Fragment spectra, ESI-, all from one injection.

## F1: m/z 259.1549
Vs (>50%): [59.0139 [C2H3O2-] 87.0085 [C3H3O3-] 259.1554 [C13H23O5- (precursor)]]
S (15-50%): [73.0296 [C3H5O2-] 79.9397 99.0455 [C5H7O2-] 127.0857 139.0109 189.1288 220.2806]
Which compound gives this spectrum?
Best ion formula, uncertain: C13H23O5-. (p = 0.88) The spectrum may be mixed. Eluted at 16.8 min. CE 30.

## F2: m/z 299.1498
Vs (>50%): [59.0139 [C2H3O2-] 299.1507 [C15H23O6- (precursor)]]
S (15-50%): [81.0345 [C5H5O-] 83.8704 87.0091 [C3H3O3-] 159.8531 271.2879]
What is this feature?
Best ion formula, uncertain: C15H23O6-. A better scan would help confirm this. (p = 0.87) The spectrum may be mixed. Eluted at 16.8 min. CE 30.

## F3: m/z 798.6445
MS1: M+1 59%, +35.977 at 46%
Vs (>50%): [89.0242 [C3H5O3-] 101.0243 [C4H5O3-] 119.0349 [C4H7O4-] 619.5873 637.5988]
S (15-50%): [113.0242 [C5H5O3-] 618.5797]
M (4-15%): [179.0566 [C6H11O6-] 266.2497 [C17H32NO-] 323.3324 [C22H43O-]]
Which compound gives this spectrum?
Composition C46H88NO9-; not identified further. (p = 0.91). Eluted at 16.8 min. CE 30.

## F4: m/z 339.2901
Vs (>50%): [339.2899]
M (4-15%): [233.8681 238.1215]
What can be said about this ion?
Best ion formula, uncertain: C21H39O3-. A better scan would help confirm this. The spectrum may be mixed. Eluted at 16.8 min. CE 30.

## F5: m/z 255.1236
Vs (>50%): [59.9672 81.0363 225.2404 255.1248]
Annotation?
Best ion formula, uncertain: C13H19O5-. A better scan would help confirm this. The spectrum may be mixed. Eluted at 16.8 min. CE 30.

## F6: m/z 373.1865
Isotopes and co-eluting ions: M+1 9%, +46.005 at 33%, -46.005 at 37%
Vs (>50%): [59.0139 [C2H3O2-]]
S (15-50%): [64.0214 87.0087 [C3H3O3-] 140.1415]
Which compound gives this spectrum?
Best ion formula, uncertain: C18H29O8-. (p = 0.89). Eluted at 16.8 min. CE 30.

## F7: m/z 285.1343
Vs (>50%): [59.0140 [C2H3O2-]]
S (15-50%): [62.0563 129.0178 279.1788]
Identity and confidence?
Best ion formula, uncertain: C14H21O6-. (p = 0.56) The spectrum may be mixed. Eluted at 16.8 min. CE 30.

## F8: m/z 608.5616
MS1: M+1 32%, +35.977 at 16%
Vs (>50%): [608.5631 [C38H74NO4- (precursor)]]
S (15-50%): [380.3532 [C24H46NO2-]]
M (4-15%): [240.2341 [C15H30NO-] 309.3164 [C21H41O-] 354.3380 [C22H44NO2-] 355.3253 396.3492 [C24H46NO3-] 560.5394 590.5535 [C38H72NO3- loss of H2O]]
W (<4%): [209.1913 [C14H25O-]]
What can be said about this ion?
C38H74NO4-; most likely C38H75NO4 as [M-H]-. No structure assigned. (p = 0.98). Eluted at 16.8 min. CE 30.

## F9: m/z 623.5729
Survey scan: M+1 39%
Vs (>50%): [563.5531 [C36H71N2O2- loss of C2H4O2]]
S (15-50%): [564.5560]
M (4-15%): [238.8991 297.2903 [C18H37N2O-] 325.3255 333.3210]
Annotation?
Best ion formula, uncertain: C38H75N2O4-. A better scan would help confirm this. (p = 0.90). Eluted at 16.8 min. CE 30.

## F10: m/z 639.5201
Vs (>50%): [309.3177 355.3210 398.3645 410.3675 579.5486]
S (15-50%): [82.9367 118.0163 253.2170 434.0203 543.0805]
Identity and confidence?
Best ion formula, uncertain: C38H71O7-. The spectrum may be mixed. Eluted at 16.8 min. CE 30.

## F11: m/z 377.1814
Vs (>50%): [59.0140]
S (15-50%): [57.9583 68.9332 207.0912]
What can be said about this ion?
Best ion formula, uncertain: C17H29O9-. Some main peaks are unassigned, so the spectrum may be mixed. The spectrum may be mixed. Eluted at 16.8 min. CE 30.

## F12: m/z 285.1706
Vs (>50%): [59.0139 [C2H3O2-] 285.1720 [C15H25O5- (precursor)]]
S (15-50%): [57.0345 [C3H5O-] 57.0763 118.0736 267.1979]
Annotation?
Best ion formula, uncertain: C15H25O5-. (p = 0.72) The spectrum may be mixed. Eluted at 16.8 min. CE 30.

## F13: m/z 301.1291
Vs (>50%): [59.0139 [C2H3O2-]]
S (15-50%): [70.0875 87.0089 [C3H3O3-] 143.8266 217.0653 301.1286 [C14H21O7- (precursor)]]
What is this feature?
Best ion formula, uncertain: C14H21O7-. (p = 0.84) The spectrum may be mixed. Eluted at 16.8 min. CE 30.

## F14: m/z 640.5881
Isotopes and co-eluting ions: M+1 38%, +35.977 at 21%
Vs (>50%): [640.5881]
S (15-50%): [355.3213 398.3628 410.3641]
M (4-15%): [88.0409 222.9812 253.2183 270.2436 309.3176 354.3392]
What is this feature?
Lipid Cer 39:0;O4 (C39H79NO5, [M-H]-); chains and positions are not fixed. Eluted at 16.8 min. CE 30.

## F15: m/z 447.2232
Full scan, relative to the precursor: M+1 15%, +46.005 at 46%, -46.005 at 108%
Vs (>50%): [59.0139 [C2H3O2-]]
S (15-50%): [60.9460 97.0658 [C6H9O-] 206.9856]
Identity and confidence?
Best ion formula, uncertain: C21H35O10-. (p = 0.89). Eluted at 16.8 min. CE 30.

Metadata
MS platform: Thermo Orbitrap ID-X Tribrid
Method: negative mode lipidomics, C18
Run type: pooled QC
Run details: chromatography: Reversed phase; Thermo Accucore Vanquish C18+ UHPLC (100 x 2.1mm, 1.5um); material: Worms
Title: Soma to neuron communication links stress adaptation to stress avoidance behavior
